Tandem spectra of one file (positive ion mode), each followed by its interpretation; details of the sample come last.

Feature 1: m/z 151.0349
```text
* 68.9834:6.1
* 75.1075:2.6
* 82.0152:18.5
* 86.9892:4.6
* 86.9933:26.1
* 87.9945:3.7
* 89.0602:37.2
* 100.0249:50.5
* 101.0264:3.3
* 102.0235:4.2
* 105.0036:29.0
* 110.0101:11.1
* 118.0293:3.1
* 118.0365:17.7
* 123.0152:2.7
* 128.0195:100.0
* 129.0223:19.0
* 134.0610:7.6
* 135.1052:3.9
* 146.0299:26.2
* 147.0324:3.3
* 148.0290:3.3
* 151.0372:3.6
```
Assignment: Probably not a sample metabolite as such: magnesium adduct ion, MgC5H7N2O2+. (p = 0.79). Retention 8.3 min.

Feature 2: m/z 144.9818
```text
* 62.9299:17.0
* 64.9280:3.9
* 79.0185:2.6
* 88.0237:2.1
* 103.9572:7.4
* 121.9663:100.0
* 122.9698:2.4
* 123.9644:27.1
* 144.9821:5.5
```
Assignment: Reads as inorganic or metal-containing ion. (p = 0.80). Retention 8.3 min.

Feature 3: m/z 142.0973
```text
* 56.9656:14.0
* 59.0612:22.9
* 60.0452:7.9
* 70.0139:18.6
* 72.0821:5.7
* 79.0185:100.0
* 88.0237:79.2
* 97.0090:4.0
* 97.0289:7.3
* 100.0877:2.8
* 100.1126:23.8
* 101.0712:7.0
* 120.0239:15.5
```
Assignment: C6H12N3O+; most likely C6H11N3O as [M+H]+. No structure assigned. Much of the strong signal is not assigned to this ion. Retention 8.6 min.

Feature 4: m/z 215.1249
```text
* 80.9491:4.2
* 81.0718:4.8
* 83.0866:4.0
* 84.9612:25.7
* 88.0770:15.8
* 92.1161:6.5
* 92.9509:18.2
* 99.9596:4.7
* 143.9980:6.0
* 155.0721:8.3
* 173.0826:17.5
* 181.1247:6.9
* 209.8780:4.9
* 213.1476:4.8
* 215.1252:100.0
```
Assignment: No confident formula. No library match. Retention 8.3 min.

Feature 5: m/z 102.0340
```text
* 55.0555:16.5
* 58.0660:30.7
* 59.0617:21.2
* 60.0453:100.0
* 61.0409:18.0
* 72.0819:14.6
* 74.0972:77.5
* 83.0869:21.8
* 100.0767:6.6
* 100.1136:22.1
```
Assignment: No confident formula. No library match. Retention 8.6 min.

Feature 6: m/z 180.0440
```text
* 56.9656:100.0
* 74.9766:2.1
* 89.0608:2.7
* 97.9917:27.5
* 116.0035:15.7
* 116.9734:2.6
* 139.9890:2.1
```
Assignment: Probably not a sample metabolite as such: calcium adduct ion, CaC6H10N3O+. (p = 0.90). Retention 8.3 min.

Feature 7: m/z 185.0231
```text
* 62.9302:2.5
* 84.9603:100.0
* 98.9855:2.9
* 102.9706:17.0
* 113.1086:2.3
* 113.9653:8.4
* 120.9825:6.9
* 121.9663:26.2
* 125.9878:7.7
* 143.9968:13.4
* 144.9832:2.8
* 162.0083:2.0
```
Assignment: Probably not a sample metabolite as such: calcium adduct ion, CaC6H8N3Na+. (p = 0.73). Retention 8.6 min.

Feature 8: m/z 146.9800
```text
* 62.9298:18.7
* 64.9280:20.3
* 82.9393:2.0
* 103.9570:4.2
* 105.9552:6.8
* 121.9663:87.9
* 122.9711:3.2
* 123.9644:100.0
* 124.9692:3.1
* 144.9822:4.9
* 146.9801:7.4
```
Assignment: Reads as inorganic or metal-containing ion. (p = 0.80). Retention 8.3 min.

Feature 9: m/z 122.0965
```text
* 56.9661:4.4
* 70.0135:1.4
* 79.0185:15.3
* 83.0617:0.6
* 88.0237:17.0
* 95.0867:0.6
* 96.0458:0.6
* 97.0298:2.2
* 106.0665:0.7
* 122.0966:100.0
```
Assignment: Composition C8H12N+; not identified further. This scan alone may not settle the call. Retention 8.4 min.

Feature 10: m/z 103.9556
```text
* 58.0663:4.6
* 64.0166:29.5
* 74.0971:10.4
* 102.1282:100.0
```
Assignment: No confident formula. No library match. Retention 8.4 min.

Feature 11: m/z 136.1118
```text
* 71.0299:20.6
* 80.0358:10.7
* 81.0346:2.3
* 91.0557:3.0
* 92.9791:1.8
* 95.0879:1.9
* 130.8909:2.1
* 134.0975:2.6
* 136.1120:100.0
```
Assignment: Composition C9H14N+; not identified further. Retention 8.5 min.

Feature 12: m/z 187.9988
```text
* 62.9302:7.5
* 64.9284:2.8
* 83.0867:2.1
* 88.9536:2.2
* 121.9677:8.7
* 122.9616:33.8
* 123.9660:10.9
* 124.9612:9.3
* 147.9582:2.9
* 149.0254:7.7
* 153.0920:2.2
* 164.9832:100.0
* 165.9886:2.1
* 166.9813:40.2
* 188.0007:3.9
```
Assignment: Reads as inorganic or metal-containing ion. (p = 0.80). Retention 8.5 min.

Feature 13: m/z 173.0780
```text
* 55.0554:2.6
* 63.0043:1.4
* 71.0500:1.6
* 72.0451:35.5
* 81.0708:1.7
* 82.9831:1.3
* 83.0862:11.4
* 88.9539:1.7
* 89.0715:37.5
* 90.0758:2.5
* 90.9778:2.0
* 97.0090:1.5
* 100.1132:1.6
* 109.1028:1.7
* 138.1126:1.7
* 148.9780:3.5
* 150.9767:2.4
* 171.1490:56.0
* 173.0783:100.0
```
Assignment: Composition C6H14NaO4+; not identified further. This ion alone may not settle the call. Much of the strong signal is not assigned to this ion. Retention 8.3 min.

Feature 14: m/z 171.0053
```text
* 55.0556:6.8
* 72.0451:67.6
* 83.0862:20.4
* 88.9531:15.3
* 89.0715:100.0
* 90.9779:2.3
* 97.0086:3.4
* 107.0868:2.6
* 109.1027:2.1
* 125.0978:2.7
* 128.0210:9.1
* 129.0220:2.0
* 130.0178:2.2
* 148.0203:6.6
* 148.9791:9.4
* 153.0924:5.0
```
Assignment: No confident formula. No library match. Retention 8.5 min.

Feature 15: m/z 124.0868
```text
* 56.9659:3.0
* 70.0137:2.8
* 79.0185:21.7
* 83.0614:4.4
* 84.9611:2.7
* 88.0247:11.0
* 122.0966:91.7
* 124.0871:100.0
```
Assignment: Tentative composition C6H10N3+. Retention 8.4 min.

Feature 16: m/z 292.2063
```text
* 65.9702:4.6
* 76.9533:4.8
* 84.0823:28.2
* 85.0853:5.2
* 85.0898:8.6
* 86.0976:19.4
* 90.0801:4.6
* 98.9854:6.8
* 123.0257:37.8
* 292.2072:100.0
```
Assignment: Low-mass fragments fit 86.0976 C5H12N+, 84.0823 C5H10N+. Commonly read as 86.0976 (leucine or isoleucine immonium), 84.0823 (lysine or pipecolate immonium), though other structures fit. No confident formula. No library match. Retention 8.3 min.

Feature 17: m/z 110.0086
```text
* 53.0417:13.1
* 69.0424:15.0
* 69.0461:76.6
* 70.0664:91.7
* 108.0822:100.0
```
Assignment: No confident formula. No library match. Retention 8.4 min.

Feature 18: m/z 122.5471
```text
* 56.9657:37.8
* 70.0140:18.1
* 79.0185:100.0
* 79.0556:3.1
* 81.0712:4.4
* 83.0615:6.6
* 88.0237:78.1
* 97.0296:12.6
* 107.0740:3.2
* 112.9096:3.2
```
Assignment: No confident formula. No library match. Retention 8.4 min.

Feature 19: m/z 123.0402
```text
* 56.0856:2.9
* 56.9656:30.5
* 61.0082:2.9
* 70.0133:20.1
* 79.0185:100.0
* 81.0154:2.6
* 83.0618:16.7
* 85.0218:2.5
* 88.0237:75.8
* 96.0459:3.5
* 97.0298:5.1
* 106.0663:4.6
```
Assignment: No confident formula. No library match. Retention 8.6 min.

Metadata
Species named by the depositors: Law enforcement seizures, Powder
Sample: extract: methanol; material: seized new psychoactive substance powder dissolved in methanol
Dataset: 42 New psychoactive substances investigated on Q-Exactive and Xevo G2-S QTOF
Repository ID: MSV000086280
